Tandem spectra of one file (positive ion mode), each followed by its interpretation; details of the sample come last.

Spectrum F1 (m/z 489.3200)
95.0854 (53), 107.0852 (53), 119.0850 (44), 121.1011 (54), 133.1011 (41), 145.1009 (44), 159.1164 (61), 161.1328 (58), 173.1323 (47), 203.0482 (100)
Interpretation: [M+H]+ of C29H44O6; best candidate, uncertain: CC1(C)CCC2(C(=O)O)CCC3=C(CCC4C3(C)CCC3C4(C)CC(O)C(O)C3(C)C(=O)O)C2C1. RT 4.4 min.
Candidates for C29H44O6 [M+H]+, with the chance of each: CC1(C)CCC2(C(=O)O)CCC3=C(CCC4C3(C)CCC3C4(C)CC(O)C(O)C3(C)C(=O)O)C2C1 (0.58) | not listed (0.42)
Peak assignments: 95.0854 C7H11+ | 107.0852 C8H11+ | 119.0850 C9H11+ | 121.1011 C9H13+ | 133.1011 C10H13+ | 145.1009 C11H13+ | 159.1164 C12H15+ | 161.1328 C12H17+ | 173.1323 C13H17+

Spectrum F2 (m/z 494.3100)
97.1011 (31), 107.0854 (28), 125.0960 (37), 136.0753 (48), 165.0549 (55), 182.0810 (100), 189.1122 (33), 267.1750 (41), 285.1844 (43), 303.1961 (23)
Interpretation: Ion formula probably C27H44NO7+. RT 4.4 min.
Candidates for C27H43NO7 [M+H]+, with the chance of each: CCCCCCCCC1OOC(CCCCCCCC(=O)NC(Cc2ccc(O)cc2)C(=O)O)O1 (in silico) (0.12) | not listed (0.88)
Peak assignments: 97.1011 C7H13+ | 107.0854 C8H11+ | 125.0960 C8H13O+ | 136.0753 C8H10NO+ | 165.0549 C9H9O3+ | 182.0810 C9H12NO3+ | 189.1122 C9H17O4+ | 267.1750 C19H23O+ | 285.1844 C19H25O2+ | 303.1961 C19H27O3+ loss of C8H17NO4

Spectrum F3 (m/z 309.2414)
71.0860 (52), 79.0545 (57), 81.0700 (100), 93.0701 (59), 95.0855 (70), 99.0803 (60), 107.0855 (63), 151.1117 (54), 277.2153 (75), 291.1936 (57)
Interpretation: Probably FA 18:3;O methyl ester, C19H32O3, as [M+H]+. RT 4.6 min.
Peak assignments: 71.0860 C5H11+ | 79.0545 C6H7+ | 81.0700 C6H9+ | 93.0701 C7H9+ | 95.0855 C7H11+ | 99.0803 C6H11O+ | 107.0855 C8H11+ | 151.1117 C10H15O+ loss of C9H18O2 | 277.2153 C18H29O2+ loss of CH4O

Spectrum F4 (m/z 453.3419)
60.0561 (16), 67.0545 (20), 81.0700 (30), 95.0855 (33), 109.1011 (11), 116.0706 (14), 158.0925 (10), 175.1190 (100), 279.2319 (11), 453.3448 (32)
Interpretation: Fragments with one fitting formula: 158.0925 C6H12N3O2+, 116.0706 C5H10NO2+, 109.1011 C8H13+, 95.0855 C7H11+, 81.0700 C6H9+, 67.0545 C5H7+. RT 4.4 min.

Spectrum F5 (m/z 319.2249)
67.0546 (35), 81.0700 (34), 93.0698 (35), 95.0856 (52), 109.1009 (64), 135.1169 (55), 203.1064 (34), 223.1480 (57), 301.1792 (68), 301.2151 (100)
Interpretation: Ion formula probably C20H31O3+. A better scan would help confirm this. RT 4.7 min.
Peak assignments: 67.0546 C5H7+ | 81.0700 C6H9+ | 93.0698 C7H9+ | 95.0856 C7H11+ | 109.1009 C8H13+ | 135.1169 C10H15+ loss of C10H16O3 | 203.1064 C13H15O2+ loss of C7H16O | 223.1480 C17H19+ loss of C3H12O3 | 301.2151 C20H29O2+ loss of H2O

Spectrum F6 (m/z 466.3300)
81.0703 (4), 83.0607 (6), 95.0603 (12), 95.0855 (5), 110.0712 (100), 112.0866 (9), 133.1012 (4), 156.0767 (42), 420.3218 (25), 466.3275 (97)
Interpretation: Fragments with one fitting formula: 156.0767 C6H10N3O2+, 112.0866 C5H10N3+, 110.0712 C5H8N3+, 95.0603 C5H7N2+, 83.0607 C4H7N2+. RT 4.5 min.

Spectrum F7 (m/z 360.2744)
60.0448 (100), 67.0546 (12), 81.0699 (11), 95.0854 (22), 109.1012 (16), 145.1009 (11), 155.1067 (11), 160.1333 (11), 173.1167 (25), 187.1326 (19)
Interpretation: C19H38NO5+; most likely C19H37NO5 as [M+H]+. No structure assigned. RT 4.4 min.
Peak assignments: 60.0448 C2H6NO+ | 67.0546 C5H7+ | 81.0699 C6H9+ | 95.0854 C7H11+ | 109.1012 C8H13+ | 145.1009 C11H13+ | 155.1067 C9H15O2+ | 160.1333 C8H18NO2+ | 173.1167 C9H17O3+ loss of C10H21NO2 | 187.1326 C10H19O3+ loss of C9H19NO2

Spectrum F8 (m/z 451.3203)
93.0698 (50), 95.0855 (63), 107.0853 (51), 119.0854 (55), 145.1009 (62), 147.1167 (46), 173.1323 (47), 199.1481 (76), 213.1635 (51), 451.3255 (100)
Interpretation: Fragments with one fitting formula: 173.1323 C13H17+, 147.1167 C11H15+, 145.1009 C11H13+, 119.0854 C9H11+, 107.0853 C8H11+, 95.0855 C7H11+, 93.0698 C7H9+. RT 4.5 min.

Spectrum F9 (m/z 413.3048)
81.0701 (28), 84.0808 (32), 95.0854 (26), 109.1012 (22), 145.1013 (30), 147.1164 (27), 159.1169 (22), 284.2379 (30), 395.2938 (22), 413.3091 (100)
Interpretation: Neutral losses: H2O to 395.2938. Fragments with one fitting formula: 159.1169 C12H15+, 147.1164 C11H15+, 145.1013 C11H13+, 109.1012 C8H13+, 95.0854 C7H11+, 84.0808 C5H10N+, 81.0701 C6H9+. RT 4.5 min.

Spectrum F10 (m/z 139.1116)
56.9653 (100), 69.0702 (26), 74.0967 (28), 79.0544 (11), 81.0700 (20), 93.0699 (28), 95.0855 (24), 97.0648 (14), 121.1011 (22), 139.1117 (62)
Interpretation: The ion is C9H15O+. RT 4.6 min.
Candidates, with the chance of each: Trans,cis-2,6-Nonadienal, CCC=CCCC=CC=O as [M+H]+ (0.05) | 4-Hydroxynonenal, CCCCCC(O)C=CC=O as [M+H-H2O]+ (0.05) | 2-prop-2-enylcyclohexan-1-one, C=CCC1CCCCC1=O as [M+H]+ (0.03) | not listed (0.87)
Peak assignments: 69.0702 C5H9+ loss of C4H6O | 79.0544 C6H7+ loss of C3H8O | 81.0700 C6H9+ loss of C3H6O | 93.0699 C7H9+ loss of C2H6O | 95.0855 C7H11+ loss of C2H4O | 97.0648 C6H9O+ loss of C3H6 | 121.1011 C9H13+ loss of H2O | 139.1117 precursor

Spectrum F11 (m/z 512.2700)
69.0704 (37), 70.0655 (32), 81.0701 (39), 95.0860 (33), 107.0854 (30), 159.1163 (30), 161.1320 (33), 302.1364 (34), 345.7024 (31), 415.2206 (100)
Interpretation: Ion formula probably C26H39N3NaO6+. A better scan would help confirm this. RT 4.6 min.
Peak assignments: 69.0704 C5H9+ | 70.0655 C4H8N+ | 81.0701 C6H9+ | 95.0860 C7H11+ | 107.0854 C8H11+ | 159.1163 C12H15+ | 161.1320 C12H17+ | 302.1364 C15H21NNaO4+ | 415.2206 C21H32N2NaO5+ loss of C5H7NO

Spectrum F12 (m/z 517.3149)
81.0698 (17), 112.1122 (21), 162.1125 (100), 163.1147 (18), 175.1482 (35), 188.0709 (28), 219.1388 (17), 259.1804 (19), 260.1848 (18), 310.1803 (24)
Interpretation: Fragments with one fitting formula: 162.1125 C7H16NO3+, 112.1122 C7H14N+, 81.0698 C6H9+. RT 4.7 min.

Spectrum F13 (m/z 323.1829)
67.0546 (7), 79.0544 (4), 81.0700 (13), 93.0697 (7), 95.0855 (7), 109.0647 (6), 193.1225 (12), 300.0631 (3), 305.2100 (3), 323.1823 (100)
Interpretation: Fragments with one fitting formula: 109.0647 C7H9O+, 95.0855 C7H11+, 93.0697 C7H9+, 81.0700 C6H9+, 79.0544 C6H7+, 67.0546 C5H7+. Candidate ion formulas, none certain: C16H28NaO5+ (84% of fragment height). RT 4.6 min.

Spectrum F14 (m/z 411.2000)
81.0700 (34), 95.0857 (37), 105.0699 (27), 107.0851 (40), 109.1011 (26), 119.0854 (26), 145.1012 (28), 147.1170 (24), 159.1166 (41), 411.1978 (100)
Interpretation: Fragments with one fitting formula: 159.1166 C12H15+, 147.1170 C11H15+, 145.1012 C11H13+, 119.0854 C9H11+, 109.1011 C8H13+, 107.0851 C8H11+, 105.0699 C8H9+, 95.0857 C7H11+, 81.0700 C6H9+. RT 4.5 min.

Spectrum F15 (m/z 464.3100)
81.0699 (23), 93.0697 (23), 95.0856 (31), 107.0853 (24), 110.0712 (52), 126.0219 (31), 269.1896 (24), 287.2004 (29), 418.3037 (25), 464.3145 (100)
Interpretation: Ion formula probably C25H42N3O5+. Class: Carboxylic acids and derivatives. A better scan would help confirm this. RT 4.4 min.
Peak assignments: 81.0699 C6H9+ | 93.0697 C7H9+ | 95.0856 C7H11+ | 107.0853 C8H11+ | 110.0712 C5H8N3+ | 269.1896 C19H25O+ loss of C6H17N3O4 | 287.2004 C19H27O2+ loss of C6H15N3O3 | 464.3145 precursor

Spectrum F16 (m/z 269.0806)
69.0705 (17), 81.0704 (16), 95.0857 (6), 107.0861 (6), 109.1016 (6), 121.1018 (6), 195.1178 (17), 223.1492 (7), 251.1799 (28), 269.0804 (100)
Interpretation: Ion formula probably C16H13O4+. RT 4.6 min.

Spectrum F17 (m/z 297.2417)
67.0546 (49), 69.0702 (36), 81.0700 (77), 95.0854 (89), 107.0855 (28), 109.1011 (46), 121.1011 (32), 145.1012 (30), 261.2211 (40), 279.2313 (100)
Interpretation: A weak lead: FA 18:1;O2, C18H34O4, [M+H-H2O]+. RT 4.4 min.
Peak assignments: 67.0546 C5H7+ | 69.0702 C5H9+ | 81.0700 C6H9+ | 95.0854 C7H11+ | 107.0855 C8H11+ loss of C10H22O3 | 109.1011 C8H13+ loss of C10H20O3 | 121.1011 C9H13+ loss of C9H20O3 | 145.1012 C11H13+ loss of C7H20O3 | 261.2211 C18H29O+ loss of 2 H2O | 279.2313 C18H31O2+ loss of H2O

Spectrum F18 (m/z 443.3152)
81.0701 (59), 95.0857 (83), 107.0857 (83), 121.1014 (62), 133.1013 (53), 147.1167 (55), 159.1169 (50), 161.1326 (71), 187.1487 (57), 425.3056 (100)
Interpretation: Neutral losses: H2O to 425.3056. Fragments with one fitting formula: 161.1326 C12H17+, 159.1169 C12H15+, 147.1167 C11H15+, 133.1013 C10H13+, 121.1014 C9H13+, 107.0857 C8H11+, 95.0857 C7H11+, 81.0701 C6H9+. RT 4.6 min.

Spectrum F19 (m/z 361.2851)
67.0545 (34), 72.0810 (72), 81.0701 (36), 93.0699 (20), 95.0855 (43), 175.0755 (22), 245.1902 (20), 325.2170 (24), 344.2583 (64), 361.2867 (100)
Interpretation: Ion formula probably C22H37N2O2+. RT 4.6 min.
Peak assignments: 67.0545 C5H7+ | 72.0810 C4H10N+ | 81.0701 C6H9+ | 93.0699 C7H9+ | 95.0855 C7H11+ | 175.0755 C11H11O2+ loss of C11H26N2 | 245.1902 C17H25O+ loss of C5H12N2O | 344.2583 C22H34NO2+ loss of NH3 | 361.2867 precursor

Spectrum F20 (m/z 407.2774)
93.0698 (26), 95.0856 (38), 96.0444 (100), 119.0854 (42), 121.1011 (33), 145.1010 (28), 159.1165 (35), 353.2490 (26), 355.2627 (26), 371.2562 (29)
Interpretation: C24H39O5+; most likely C24H38O5 as [M+H]+. No structure assigned. A better scan would help confirm this. RT 4.4 min.
Candidates for C24H38O5 [M+H]+, with the chance of each: CC(CCC(=O)O)C1CCC2C3C(=O)C(O)C4CC(O)CCC4(C)C3CCC12C (0.10) | 3alpha,12beta-Dihydroxy-11-oxo-5beta-cholan-24-oic Acid, CC(CCC(=O)O)C1CCC2C3CCC4CC(O)CCC4(C)C3C(=O)C(O)C12C (0.04) | 7-Ketodeoxycholic acid, CC(CCC(=O)O)C1CCC2C3C(=O)CC4CC(O)CCC4(C)C3CC(O)C12C (0.03) | CC(CCC(=O)O)C1CCC2C3CCC4CC(O)CCC4(C)C3CC(=O)OC12C (0.03) | not listed (0.80)
Peak assignments: 93.0698 C7H9+ | 95.0856 C7H11+ | 119.0854 C9H11+ | 121.1011 C9H13+ | 145.1010 C11H13+ | 159.1165 C12H15+

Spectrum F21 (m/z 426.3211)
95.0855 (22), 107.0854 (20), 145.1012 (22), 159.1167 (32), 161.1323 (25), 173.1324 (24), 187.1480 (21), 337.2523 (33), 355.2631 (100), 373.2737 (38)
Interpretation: Likely Muricholic acid, CC(CCC(=O)O)C1CCC2C3C(O)C(O)C4CC(O)CCC4(C)C3CCC12C (C24H40O5, [M+NH4]+). RT 4.6 min.
Candidates for C24H40O5 [M+NH4]+, with the chance of each: Muricholic acid, CC(CCC(=O)O)C1CCC2C3C(O)C(O)C4CC(O)CCC4(C)C3CCC12C (0.72) | CC(CCC(=O)O)C1CCC2C3C(O)CC4CC(O)CCC4(C)C3C(O)CC12C (0.05) | not listed (0.23)
Peak assignments: 95.0855 C7H11+ | 107.0854 C8H11+ | 145.1012 C11H13+ | 159.1167 C12H15+ | 161.1323 C12H17+ | 173.1324 C13H17+ | 187.1480 C14H19+ | 337.2523 C24H33O+ loss of H11NO4 | 355.2631 C24H35O2+ loss of H9NO3 | 373.2737 C24H37O3+ loss of 2 H2O + NH3

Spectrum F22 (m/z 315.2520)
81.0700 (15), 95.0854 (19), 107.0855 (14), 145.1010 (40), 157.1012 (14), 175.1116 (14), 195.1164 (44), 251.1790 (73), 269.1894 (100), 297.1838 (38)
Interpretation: Ion formula probably C18H35O4+. This ion alone may not settle the call. Much of the strong signal is not assigned to this ion. RT 4.4 min.

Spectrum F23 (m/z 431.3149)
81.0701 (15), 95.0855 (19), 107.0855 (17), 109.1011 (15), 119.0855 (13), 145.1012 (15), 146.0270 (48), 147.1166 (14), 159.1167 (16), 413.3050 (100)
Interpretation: [M+H-2H2O]+ of C27H46O6; probably CC(CCCC(CO)C(=O)O)C1CCC2C3C(O)CC4CC(O)CCC4(C)C3CC(O)C12C or a near isomer. Class: Steroids and steroid derivatives. RT 4.4 min.
Candidates for C27H46O6 [M+H-2H2O]+, with the chance of each: CC(CCCC(CO)C(=O)O)C1CCC2C3C(O)CC4CC(O)CCC4(C)C3CC(O)C12C (0.31) | CC(CCC(O)C(C)C(=O)O)C1CCC2C3C(O)CC4CC(O)CCC4(C)C3CC(O)C12C (0.07) | CC(CC(O)CC(C)C1CCC2C3C(O)CC4CC(O)CCC4(C)C3CC(O)C12C)C(=O)O (0.04) | not listed (0.58)
Peak assignments: 81.0701 C6H9+ | 95.0855 C7H11+ | 107.0855 C8H11+ | 109.1011 C8H13+ | 119.0855 C9H11+ | 145.1012 C11H13+ | 147.1166 C11H15+ | 159.1167 C12H15+ | 413.3050 C27H41O3+ loss of H2O

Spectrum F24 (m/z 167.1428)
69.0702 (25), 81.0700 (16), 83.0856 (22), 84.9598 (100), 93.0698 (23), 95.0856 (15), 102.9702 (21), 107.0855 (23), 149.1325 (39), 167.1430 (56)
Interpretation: The ion is C11H19O+. RT 4.4 min.
Peak assignments: 69.0702 C5H9+ loss of C6H10O | 81.0700 C6H9+ loss of C5H10O | 83.0856 C6H11+ loss of C5H8O | 93.0698 C7H9+ loss of C4H10O | 95.0856 C7H11+ loss of C4H8O | 107.0855 C8H11+ loss of C3H8O | 149.1325 C11H17+ loss of H2O | 167.1430 precursor

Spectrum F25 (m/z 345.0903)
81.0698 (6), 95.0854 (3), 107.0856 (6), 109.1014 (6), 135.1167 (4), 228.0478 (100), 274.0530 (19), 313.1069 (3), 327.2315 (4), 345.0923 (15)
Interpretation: C17H17N2O4S+; most likely C17H16N2O4S as [M+H]+. No structure assigned. A better scan would help confirm this. RT 4.5 min.
Peak assignments: 81.0698 C6H9+ | 107.0856 C8H11+ | 228.0478 C13H10NOS+ loss of C4H7NO3 | 274.0530 C14H12NO3S+ loss of C3H5NO | 345.0923 precursor

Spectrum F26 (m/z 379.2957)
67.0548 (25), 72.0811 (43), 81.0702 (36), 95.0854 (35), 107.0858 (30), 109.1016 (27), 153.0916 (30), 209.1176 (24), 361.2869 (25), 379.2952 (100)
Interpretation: Ion formula probably C22H39N2O3+. A better scan would help confirm this. RT 4.5 min.
Peak assignments: 67.0548 C5H7+ | 72.0811 C4H10N+ | 81.0702 C6H9+ | 95.0854 C7H11+ | 107.0858 C8H11+ | 109.1016 C8H13+ | 153.0916 C9H13O2+ | 209.1176 C12H17O3+ loss of C10H22N2 | 379.2952 precursor

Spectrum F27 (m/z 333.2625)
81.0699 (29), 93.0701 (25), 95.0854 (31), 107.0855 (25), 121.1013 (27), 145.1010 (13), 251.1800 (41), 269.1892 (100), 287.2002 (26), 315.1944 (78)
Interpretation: Fragments with one fitting formula: 145.1010 C11H13+, 121.1013 C9H13+, 107.0855 C8H11+, 95.0854 C7H11+, 93.0701 C7H9+, 81.0699 C6H9+. RT 4.4 min.

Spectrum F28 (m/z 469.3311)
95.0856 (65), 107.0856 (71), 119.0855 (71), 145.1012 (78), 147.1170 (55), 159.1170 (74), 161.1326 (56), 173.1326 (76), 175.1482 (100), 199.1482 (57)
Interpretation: Fragments with one fitting formula: 173.1326 C13H17+, 161.1326 C12H17+, 159.1170 C12H15+, 147.1170 C11H15+, 145.1012 C11H13+, 119.0855 C9H11+, 107.0856 C8H11+, 95.0856 C7H11+. RT 4.5 min.

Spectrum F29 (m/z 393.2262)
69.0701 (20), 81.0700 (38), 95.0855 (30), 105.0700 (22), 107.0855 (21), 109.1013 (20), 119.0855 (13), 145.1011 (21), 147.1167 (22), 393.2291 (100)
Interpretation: Fragments with one fitting formula: 147.1167 C11H15+, 145.1011 C11H13+, 119.0855 C9H11+, 109.1013 C8H13+, 107.0855 C8H11+, 105.0700 C8H9+, 95.0855 C7H11+, 81.0700 C6H9+, 69.0701 C5H9+. RT 4.6 min.

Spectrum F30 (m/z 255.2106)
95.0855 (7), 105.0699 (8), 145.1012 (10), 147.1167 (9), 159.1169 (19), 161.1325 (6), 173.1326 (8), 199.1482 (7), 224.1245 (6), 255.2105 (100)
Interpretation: Neutral losses: C4H8 to 199.1482. Fragments with one fitting formula: 173.1326 C13H17+, 161.1325 C12H17+, 159.1169 C12H15+, 147.1167 C11H15+, 145.1012 C11H13+, 105.0699 C8H9+, 95.0855 C7H11+. RT 4.5 min.

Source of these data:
Organism or sample type: Mus musculus
MS platform: Q Exactive
Sleep: sleep deprivation
Time: surgery
Method: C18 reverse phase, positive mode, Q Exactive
Treatment: BBS (control)
Strain: C57BL/6N
Material: stool
Extract: methanol-water (1:1)
Latitude and longitude as deposited: 42.06 N, 87.67 W
Project: ONR Primary - Stool
MassIVE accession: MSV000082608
